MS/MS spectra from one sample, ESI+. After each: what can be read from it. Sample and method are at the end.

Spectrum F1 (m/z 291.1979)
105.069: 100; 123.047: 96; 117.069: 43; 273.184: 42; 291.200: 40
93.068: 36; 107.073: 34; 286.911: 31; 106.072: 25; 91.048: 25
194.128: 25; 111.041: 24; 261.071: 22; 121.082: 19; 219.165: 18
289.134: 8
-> Losses from the precursor: H2O to 273.184. Formula candidates: C15H31O3S+ (45% of fragment height). RT = 22.1 min

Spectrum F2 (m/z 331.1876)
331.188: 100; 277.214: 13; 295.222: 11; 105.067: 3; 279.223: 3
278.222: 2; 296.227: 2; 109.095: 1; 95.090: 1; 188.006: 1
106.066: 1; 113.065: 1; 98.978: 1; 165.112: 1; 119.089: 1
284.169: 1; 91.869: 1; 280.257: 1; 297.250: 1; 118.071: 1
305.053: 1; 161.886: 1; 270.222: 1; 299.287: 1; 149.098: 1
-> Best ion formula, uncertain: C18H28NaO4+. Another ion of the same compound would help confirm this. RT = 22.3 min

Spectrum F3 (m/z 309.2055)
291.196: 100 <C18H27O3+>; 109.028: 49 <C6H5O2+>; 165.092: 32 <C10H13O2+>; 292.198: 31; 263.203: 27
107.083: 27; 109.098: 22; 108.021: 14; 125.095: 13 <C8H13O+>; 273.185: 11 <C18H25O2+>
135.081: 8 <C9H11O+>; 95.014: 7 <C5H3O2+>; 264.204: 6; 110.032: 6; 91.051: 6
117.069: 6 <C9H9+>; 123.046: 6; 166.097: 6; 153.094: 5; 105.067: 5
93.065: 5; 151.103: 3; 119.088: 3; 274.189: 3; 97.096: 2
293.195: 2
-> Best ion formula, uncertain: C18H29O4+. (p = 0.83). RT = 22.4 min

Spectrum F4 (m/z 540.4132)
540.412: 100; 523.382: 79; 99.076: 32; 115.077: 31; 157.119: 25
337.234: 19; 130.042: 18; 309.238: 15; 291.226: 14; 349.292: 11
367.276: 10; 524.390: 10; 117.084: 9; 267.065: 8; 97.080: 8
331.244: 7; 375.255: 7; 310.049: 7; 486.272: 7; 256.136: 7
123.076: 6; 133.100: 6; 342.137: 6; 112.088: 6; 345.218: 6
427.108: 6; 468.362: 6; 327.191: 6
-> Losses from the precursor: NH3 to 523.382. By mass alone: 115.077 C6H11O2+. RT = 22.6 min

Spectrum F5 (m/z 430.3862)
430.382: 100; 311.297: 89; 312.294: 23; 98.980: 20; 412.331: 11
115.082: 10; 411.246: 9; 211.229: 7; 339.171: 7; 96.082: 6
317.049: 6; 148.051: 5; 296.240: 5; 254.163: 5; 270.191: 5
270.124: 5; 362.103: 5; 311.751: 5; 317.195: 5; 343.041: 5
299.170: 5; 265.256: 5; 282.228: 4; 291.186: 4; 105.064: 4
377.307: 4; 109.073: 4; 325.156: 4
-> Best ion formula, uncertain: C25H52NO4+. This scan alone may not settle the call. RT = 22.6 min

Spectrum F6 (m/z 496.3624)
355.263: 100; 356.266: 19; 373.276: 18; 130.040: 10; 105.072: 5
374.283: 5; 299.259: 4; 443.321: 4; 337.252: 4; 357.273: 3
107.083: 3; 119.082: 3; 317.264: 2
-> Composition C28H50NO6+; not identified further. Much of the strong signal is not assigned to this ion. RT = 22.7 min

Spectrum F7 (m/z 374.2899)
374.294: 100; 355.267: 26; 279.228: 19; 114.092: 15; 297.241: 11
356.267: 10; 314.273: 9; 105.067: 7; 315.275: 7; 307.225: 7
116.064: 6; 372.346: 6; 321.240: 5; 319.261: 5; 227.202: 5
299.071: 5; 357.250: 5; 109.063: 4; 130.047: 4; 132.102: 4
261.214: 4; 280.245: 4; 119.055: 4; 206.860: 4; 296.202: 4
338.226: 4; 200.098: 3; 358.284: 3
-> Formula candidates: C20H40NO5+ (59% of fragment height). RT = 22.8 min

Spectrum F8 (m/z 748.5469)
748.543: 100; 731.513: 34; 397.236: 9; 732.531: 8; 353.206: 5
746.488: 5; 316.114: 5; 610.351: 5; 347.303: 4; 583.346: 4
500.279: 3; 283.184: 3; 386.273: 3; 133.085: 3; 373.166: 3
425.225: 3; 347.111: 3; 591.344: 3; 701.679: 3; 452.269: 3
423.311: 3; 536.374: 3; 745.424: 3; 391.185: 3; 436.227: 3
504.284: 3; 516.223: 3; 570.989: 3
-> Losses from the precursor: NH3 to 731.513. Formula candidates: C40H79NO9P+ (74% of fragment height). RT = 23.1 min

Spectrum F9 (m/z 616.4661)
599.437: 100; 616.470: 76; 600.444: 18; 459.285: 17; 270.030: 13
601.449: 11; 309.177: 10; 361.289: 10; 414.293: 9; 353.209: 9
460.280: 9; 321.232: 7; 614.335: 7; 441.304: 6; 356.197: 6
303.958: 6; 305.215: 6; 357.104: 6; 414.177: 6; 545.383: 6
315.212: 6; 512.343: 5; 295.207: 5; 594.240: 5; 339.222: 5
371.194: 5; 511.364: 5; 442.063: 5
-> Losses from the precursor: NH3 to 599.437. Formula candidates: C36H62N3O5+ (81% of fragment height). RT = 23.3 min

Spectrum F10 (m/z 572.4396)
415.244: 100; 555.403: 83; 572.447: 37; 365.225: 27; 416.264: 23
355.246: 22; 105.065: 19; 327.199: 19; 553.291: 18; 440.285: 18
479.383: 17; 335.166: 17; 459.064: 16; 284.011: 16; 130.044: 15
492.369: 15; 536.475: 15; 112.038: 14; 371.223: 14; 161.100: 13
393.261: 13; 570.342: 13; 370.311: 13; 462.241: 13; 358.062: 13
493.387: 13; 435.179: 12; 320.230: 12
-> Composition C28H62NO10+; not identified further. This scan alone may not settle the call. RT = 23.3 min

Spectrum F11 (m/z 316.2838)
106.086: 100 <C4H12NO2+>; 316.284: 25 <C18H38NO3+ precursor>; 255.232: 13 <C16H31O2+>; 298.273: 10 <C18H36NO2+>; 107.091: 5
256.237: 3; 88.070: 3
-> Likely N,N-bis(2-hydroxyethyl)tetradecanamide, CCCCCCCCCCCCCC(=O)N(CCO)CCO or a close isomer (C18H37NO3, [M+H]+). Likely class: Fatty Acyls. (p = 0.73). RT = 23.4 min.
Chance of each structure for C18H37NO3 [M+H]+: N,N-bis(2-hydroxyethyl)tetradecanamide, CCCCCCCCCCCCCC(=O)N(CCO)CCO, p=0.73; not listed, p=0.27

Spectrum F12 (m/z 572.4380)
555.409: 100 <C28H59O10+>; 572.437: 75 <C28H62NO10+ precursor>; 415.253: 29 <C18H39O10+>; 556.414: 23; 273.246: 12
511.378: 8 <C26H55O9+>; 133.084: 7 <C6H13O3+>; 557.411: 6; 379.307: 6 <C20H43O6+>; 283.171: 5 <C12H27O7+>
416.268: 5; 371.218: 4; 327.200: 4 <C14H31O8+>; 309.187: 4; 353.213: 3
397.242: 3; 512.410: 3; 298.290: 3; 317.258: 3; 467.360: 3
117.091: 3; 274.247: 3; 310.198: 2; 423.322: 2
-> C28H62NO10+; most likely C28H58O10 as [M+NH4]+. No structure assigned. Likely class: Organooxygen compounds. (p = 0.84). RT = 23.4 min.
Chance of each structure for C28H58O10 [M+NH4]+: CCCCCCCCCCOCCOCCOCCOCCOCCOCCOCCOCCOCCO, p=0.49; CC(C)CCCCCCCOCCOCCOCCOCCOCCOCCOCCOCCOCCO, p=0.04; not listed, p=0.47

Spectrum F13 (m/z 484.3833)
105.069: 100 <C8H9+>; 467.355: 53 <C24H51O8+>; 327.206: 25; 106.074: 14; 468.363: 12
133.088: 11; 273.239: 8; 122.095: 6; 484.377: 6 <C24H54NO8+ precursor>; 328.214: 6
379.303: 5 <C20H43O6+>; 423.324: 4; 283.176: 4; 103.054: 3; 293.205: 3
309.181: 3; 206.153: 3; 430.317: 2
-> C24H54NO8+; most likely C24H50O8 as [M+NH4]+. No structure assigned. Likely class: Organooxygen compounds. This scan alone may not settle the call. (p = 0.90). RT = 23.5 min.
Chance of each structure for C24H50O8 [M+NH4]+: CCCCCCCCCCOCCOCCOCCOCCOCCOCCOCCO, p=0.39; CC(C)CCCCCCCOCCOCCOCCOCCOCCOCCOCCO, p=0.08; not listed, p=0.53

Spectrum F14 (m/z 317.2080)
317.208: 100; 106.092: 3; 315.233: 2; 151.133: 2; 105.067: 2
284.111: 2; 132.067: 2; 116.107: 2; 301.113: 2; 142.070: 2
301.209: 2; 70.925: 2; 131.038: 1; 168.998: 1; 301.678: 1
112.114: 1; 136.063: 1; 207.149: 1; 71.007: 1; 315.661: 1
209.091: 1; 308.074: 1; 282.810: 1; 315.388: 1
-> Composition C18H30NaO3+; not identified further. Another ion of the same compound would help confirm this. RT = 23.7 min

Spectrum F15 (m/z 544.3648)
355.263: 100 <C24H35O2+>; 373.274: 26 <C24H37O3+>; 356.265: 21; 544.359: 11 <C32H50NO6+ precursor>; 374.275: 7
107.086: 4 <C8H11+>; 105.068: 4; 337.252: 3; 119.083: 3; 491.310: 3
145.100: 3; 357.269: 2
-> C32H50NO6+; most likely C32H46O6 as [M+NH4]+. No structure assigned. Likely class: Steroids and steroid derivatives. (p = 0.76). RT = 23.8 min

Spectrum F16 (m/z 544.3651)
355.263: 100 <C24H35O2+>; 542.343: 34; 373.272: 21 <C24H37O3+>; 356.265: 20; 544.363: 11 <C32H50NO6+ precursor>
374.275: 7; 337.252: 3; 107.080: 3; 292.060: 3; 542.196: 3
454.302: 3; 105.060: 2; 300.150: 2; 130.037: 2; 510.361: 2
-> C32H50NO6+; most likely C32H46O6 as [M+NH4]+. No structure assigned. Likely class: Steroids and steroid derivatives. (p = 0.73). RT = 23.9 min

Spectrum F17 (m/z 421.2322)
421.232: 100 <C18H39NaO7P+ precursor>; 321.145: 17 <C12H27NaO6P+>; 322.148: 5; 370.284: 1; 385.288: 1
279.100: 1; 323.143: 1; 345.987: 1; 402.270: 1; 261.175: 1
419.151: 1; 305.144: 1; 149.127: 1; 107.084: 1; 291.186: 1
335.768: 1; 365.120: 1; 318.689: 1
-> [M+Na]+ of C18H39O7P; a weak lead is Tri(butoxyethyl)phosphate, CCCCOCCOP(=O)(OCCOCCCC)OCCOCCCC or something close to it. Likely class: Organic phosphoric acids and derivatives. (p = 0.60). RT = 24.2 min.
Chance of each structure for C18H39O7P [M+Na]+: Tri(butoxyethyl)phosphate, CCCCOCCOP(=O)(OCCOCCCC)OCCOCCCC, p=0.39; not listed, p=0.61

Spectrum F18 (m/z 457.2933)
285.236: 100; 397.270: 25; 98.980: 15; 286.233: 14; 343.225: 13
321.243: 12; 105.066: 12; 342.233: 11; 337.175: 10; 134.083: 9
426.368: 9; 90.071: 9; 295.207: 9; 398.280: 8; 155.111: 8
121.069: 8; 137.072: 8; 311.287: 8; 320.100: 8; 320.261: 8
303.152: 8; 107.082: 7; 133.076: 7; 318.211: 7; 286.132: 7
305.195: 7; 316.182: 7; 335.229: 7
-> Losses from the precursor: C2H4O2 to 397.270. RT = 24.4 min

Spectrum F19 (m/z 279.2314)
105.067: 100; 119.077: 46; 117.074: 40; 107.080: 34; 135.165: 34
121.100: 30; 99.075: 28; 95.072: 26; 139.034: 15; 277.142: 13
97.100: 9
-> Composition C18H31O2+; not identified further. Another ion of the same compound would help confirm this. Much of the strong signal is not assigned to this ion. RT = 24.7 min

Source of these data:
Species: Bacteria (unidentified marine isolate)
MS platform: micrOTOF-Q II
Study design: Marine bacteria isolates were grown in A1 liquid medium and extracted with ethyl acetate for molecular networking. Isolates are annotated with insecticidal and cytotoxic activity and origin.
Material: bacterial culture extract
Insecticidal activity class: C
Extract: ethyl acetate
Method: C18 reverse phase, ESI positive, micrOTOF-Q II
Medium: A1 liquid medium
Study: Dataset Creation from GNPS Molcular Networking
Keywords: Marine, Bacteria
